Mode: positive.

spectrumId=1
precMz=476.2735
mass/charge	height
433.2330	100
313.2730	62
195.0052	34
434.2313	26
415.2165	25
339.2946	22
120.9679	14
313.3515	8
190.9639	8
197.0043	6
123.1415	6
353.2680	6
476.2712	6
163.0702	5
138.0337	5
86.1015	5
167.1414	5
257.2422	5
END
Tentatively the lipid LPE 16:0 (C21H44NO7P, [M+Na]+). It comes off at 6.7 min.
Peak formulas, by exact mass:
476.2712 precursor
433.2330 C19H39NaO7P+ (C2H5N lost)
313.2730 C19H37O3+
120.9679 C2H2O4P+

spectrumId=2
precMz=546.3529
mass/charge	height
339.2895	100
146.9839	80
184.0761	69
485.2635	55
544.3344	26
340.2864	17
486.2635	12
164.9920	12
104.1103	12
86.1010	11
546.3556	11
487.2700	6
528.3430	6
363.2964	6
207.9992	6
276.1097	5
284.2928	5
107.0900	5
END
Likely formula C28H52NO7P ([M+H]+, ion C28H53NO7P+). Likely class: Glycerophospholipids. It comes off at 6.8 min.
Peak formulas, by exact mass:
546.3556 precursor
528.3430 C28H51NO6P+ (H2O lost)
339.2895 C21H39O3+
284.2928 C18H38NO+
207.9992 C5H7NO6P+
184.0761 C12H10NO+
146.9839 C4H4O4P+

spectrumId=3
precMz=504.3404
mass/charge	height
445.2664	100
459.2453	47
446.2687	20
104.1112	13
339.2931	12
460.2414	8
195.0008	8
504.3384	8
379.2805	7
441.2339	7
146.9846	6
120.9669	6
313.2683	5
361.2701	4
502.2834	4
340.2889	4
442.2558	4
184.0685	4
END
Tentatively the lipid LPC O-16:0 (C24H52NO6P, [M+Na]+). This scan alone may not settle the call. It comes off at 6.8 min.
Peak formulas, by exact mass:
504.3384 precursor
445.2664 C21H43NaO6P+ (C3H9N lost)
146.9846 C4H4O4P+

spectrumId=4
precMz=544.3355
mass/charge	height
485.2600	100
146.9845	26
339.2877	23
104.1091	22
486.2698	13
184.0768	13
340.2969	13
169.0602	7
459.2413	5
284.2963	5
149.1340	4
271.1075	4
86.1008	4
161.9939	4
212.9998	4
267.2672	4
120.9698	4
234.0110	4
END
Likely formula C26H52NO7P ([M+Na]+, ion C26H52NNaO7P+). Likely class: Glycerophospholipids. It comes off at 6.9 min.
Peak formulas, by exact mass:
485.2600 C23H43NaO7P+ (C3H9N lost)
267.2672 C18H35O+
161.9939 C4H5NO4P+
146.9845 C4H4O4P+

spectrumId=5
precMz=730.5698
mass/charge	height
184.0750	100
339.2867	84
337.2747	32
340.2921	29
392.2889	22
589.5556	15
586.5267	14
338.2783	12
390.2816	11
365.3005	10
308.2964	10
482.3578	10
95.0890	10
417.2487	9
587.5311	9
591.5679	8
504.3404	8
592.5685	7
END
Best ion formula, uncertain: C41H81NO7P+. Likely class: Glycerophospholipids. It comes off at 6.9 min.
Peak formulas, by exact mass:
591.5679 C39H75O3+
589.5556 C39H73O3+
482.3578 C24H53NO6P+
392.2889 C24H40O4+•
339.2867 C21H39O3+
184.0750 C12H10NO+

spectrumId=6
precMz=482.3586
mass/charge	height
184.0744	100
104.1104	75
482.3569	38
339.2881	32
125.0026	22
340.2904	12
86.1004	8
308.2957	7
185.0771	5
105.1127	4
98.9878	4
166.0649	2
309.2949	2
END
Composition C24H53NO6P+; not identified further. Another ion of the same compound would help confirm this. It comes off at 6.9 min.

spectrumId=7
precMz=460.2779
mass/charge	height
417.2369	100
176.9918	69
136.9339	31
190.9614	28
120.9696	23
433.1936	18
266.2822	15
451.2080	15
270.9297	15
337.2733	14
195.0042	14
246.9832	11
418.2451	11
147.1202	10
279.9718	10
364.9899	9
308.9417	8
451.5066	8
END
Tentatively the lipid LPE O-16:1 (C21H44NO6P, [M+Na]+). It comes off at 6.9 min.
Peak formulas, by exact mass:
417.2369 C19H39NaO6P+ (C2H5N lost)
266.2822 C18H36N+
176.9918 C3H7NaO5P+

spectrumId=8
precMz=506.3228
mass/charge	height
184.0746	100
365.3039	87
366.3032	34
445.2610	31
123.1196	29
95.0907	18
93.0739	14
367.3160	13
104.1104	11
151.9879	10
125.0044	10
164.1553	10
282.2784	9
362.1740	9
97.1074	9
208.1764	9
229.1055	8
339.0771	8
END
Best ion formula, uncertain: C25H49NO7P+. Likely class: Glycerophospholipids. It comes off at 6.9 min.
Peak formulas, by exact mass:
365.3039 C23H41O3+
282.2784 C18H36NO+
184.0746 C12H10NO+

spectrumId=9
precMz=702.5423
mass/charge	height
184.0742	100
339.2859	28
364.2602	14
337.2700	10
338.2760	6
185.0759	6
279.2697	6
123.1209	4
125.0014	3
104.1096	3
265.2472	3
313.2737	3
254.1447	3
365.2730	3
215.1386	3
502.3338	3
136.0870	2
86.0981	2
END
Composition C39H77NO7P+; not identified further. This scan alone may not settle the call. It comes off at 6.9 min.

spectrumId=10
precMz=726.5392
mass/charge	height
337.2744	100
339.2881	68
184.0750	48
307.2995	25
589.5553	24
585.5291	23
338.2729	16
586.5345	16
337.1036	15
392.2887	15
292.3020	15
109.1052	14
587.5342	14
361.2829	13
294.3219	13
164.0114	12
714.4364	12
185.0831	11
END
Likely formula C41H76NO7P ([M+H]+, ion C41H77NO7P+). Likely class: Glycerophospholipids. It comes off at 6.9 min.
Peak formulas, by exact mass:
589.5553 C39H73O3+
339.2881 C21H39O3+
337.2744 C21H37O3+
307.2995 C21H39O+
185.0831 C12H11NO+•
184.0750 C12H10NO+

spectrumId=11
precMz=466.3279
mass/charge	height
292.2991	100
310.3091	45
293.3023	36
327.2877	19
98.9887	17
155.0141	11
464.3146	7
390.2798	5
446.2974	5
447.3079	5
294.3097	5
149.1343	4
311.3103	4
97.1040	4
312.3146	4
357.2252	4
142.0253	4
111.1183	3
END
Best ion formula, uncertain: C23H49NO6P+. This scan alone may not settle the call. It comes off at 7.0 min.
Peak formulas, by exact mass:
327.2877 C20H39O3+
310.3091 C20H40NO+
292.2991 C20H38N+

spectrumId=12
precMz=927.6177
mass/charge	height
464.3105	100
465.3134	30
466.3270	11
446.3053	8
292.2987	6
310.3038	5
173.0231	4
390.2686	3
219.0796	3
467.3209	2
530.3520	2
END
Best ion formula, uncertain: C46H93N2O12P2+. Another ion of the same compound would help confirm this. It comes off at 7.0 min.
Peak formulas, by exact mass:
466.3270 C23H49NO6P+
464.3105 C23H47NO6P+
446.3053 C30H40NO2+
292.2987 C20H38N+

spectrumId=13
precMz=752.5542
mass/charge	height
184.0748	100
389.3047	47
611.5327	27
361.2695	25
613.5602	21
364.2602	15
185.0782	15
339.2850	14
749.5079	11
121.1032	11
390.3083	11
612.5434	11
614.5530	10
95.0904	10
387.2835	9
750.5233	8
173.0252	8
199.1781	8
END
Best ion formula, uncertain: C43H79NO7P+. It comes off at 7.1 min.
Peak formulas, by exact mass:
612.5434 C37H75NO3P+
389.3047 C25H41O3+
364.2602 C18H39NO4P+
184.0748 C12H10NO+

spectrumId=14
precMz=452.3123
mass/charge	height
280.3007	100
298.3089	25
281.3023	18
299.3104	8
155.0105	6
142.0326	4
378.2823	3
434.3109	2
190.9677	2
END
Best ion formula, uncertain: C22H47NO6P+. This scan alone may not settle the call. It comes off at 7.1 min.

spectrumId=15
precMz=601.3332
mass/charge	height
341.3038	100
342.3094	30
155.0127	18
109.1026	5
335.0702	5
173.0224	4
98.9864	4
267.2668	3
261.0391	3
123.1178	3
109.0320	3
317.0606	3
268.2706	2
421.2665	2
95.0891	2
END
Tentatively the lipid LPI 18:0 (C27H53O12P, [M+H]+). It comes off at 7.1 min.
Peak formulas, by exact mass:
341.3038 C21H41O3+

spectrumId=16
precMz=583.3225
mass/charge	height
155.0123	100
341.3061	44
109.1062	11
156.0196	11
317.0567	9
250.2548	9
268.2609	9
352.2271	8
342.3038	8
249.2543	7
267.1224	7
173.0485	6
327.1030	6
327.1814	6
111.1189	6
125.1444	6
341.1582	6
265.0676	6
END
Best ion formula, uncertain: C32H48NaO8+. This scan alone may not settle the call. It comes off at 7.1 min.
Peak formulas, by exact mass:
341.1582 C17H25O7+
327.1030 C13H20NaO8+
267.1224 C14H19O5+
265.0676 C11H14NaO6+

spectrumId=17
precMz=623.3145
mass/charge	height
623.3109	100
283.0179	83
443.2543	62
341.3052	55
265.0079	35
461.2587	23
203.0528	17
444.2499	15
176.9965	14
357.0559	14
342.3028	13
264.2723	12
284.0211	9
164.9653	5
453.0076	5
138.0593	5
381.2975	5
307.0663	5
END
No formula scored well. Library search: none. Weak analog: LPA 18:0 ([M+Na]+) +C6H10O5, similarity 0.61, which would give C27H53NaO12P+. It comes off at 7.2 min.

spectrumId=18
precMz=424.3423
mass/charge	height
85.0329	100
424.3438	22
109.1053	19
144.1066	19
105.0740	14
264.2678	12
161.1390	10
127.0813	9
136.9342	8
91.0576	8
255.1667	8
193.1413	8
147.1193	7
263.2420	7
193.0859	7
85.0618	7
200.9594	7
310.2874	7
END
Best ion formula, uncertain: C25H46NO4+. Much of the strong signal is not assigned to this ion. It comes off at 7.2 min.

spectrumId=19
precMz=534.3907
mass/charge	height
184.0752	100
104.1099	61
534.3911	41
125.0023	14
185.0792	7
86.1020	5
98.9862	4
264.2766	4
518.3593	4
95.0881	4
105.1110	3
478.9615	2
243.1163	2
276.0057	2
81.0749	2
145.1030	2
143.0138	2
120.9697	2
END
Likely formula C28H56NO6P ([M+H]+, ion C28H57NO6P+). This scan alone may not settle the call. It comes off at 7.2 min.
Peak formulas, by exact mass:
534.3911 precursor
184.0752 C12H10NO+

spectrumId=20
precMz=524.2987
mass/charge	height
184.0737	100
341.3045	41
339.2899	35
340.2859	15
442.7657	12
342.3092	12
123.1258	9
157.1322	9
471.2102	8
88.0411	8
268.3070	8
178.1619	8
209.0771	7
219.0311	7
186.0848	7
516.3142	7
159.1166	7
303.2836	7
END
Tentatively the lipid LPS 18:1 (C24H46NO9P, [M+H]+). This scan alone may not settle the call. It comes off at 7.2 min.
Peak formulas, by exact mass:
341.3045 C21H41O3+
339.2899 C21H39O3+
184.0737 C5H15NO4P+
159.1166 C12H15+

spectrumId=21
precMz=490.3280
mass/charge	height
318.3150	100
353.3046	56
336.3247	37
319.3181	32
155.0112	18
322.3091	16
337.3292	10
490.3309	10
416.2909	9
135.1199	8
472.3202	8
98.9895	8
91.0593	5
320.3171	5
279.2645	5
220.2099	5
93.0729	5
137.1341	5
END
Tentatively the lipid LPE O-20:3 (C25H48NO6P, [M+H]+). This scan alone may not settle the call. It comes off at 7.2 min.
Peak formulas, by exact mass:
490.3309 precursor
416.2909 C22H43NO4P+ (C3H6O2 lost)
353.3046 C22H41O3+
336.3247 C22H42NO+
322.3091 C21H40NO+
318.3150 C22H40N+

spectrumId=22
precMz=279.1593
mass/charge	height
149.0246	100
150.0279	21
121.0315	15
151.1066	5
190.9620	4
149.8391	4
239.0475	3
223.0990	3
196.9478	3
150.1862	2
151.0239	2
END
[M+H]+ of C16H22O4; a weak lead is Dibutyl phthalate, CCCCOC(=O)c1ccccc1C(=O)OCCCC or something close to it. It comes off at 7.3 min.

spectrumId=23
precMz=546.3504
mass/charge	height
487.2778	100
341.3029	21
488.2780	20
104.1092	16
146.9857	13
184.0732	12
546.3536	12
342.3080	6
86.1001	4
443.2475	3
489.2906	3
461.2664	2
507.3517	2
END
Tentatively the lipid LPC 18:0 (C26H54NO7P, [M+Na]+). It comes off at 7.4 min.
Peak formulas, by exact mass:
546.3536 precursor
487.2778 C23H45NaO7P+ (C3H9N lost)
341.3029 C21H41O3+

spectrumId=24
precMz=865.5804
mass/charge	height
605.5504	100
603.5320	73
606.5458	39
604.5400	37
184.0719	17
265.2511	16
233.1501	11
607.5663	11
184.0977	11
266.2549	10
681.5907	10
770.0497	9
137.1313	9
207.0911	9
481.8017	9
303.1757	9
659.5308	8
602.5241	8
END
Best ion formula, uncertain: C45H86O13P+. It comes off at 7.4 min.
Peak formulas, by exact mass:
681.5907 C42H82O4P+
607.5663 C39H75O4+
605.5504 C39H73O4+
604.5400 C39H72O4+•
603.5320 C39H71O4+
265.2511 C18H33O+
184.0719 C9H12O4+•
137.1313 C10H17+

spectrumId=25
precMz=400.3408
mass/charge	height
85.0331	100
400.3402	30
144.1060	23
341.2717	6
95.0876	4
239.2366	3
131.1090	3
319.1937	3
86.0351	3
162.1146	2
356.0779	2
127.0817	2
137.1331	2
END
Composition C23H46NO4+; not identified further. This scan alone may not settle the call. Much of the strong signal is not assigned to this ion. It comes off at 7.5 min.

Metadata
Organism or sample type: Homo sapiens
MS platform: maXis
Extract: ethyl acetate and methanol
Method: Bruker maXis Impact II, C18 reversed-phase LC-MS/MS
Clinical group: cystic fibrosis
Material: sputum
Title: Longitudinal CF Sputum Samples
Keywords: Cystic Fibrosis
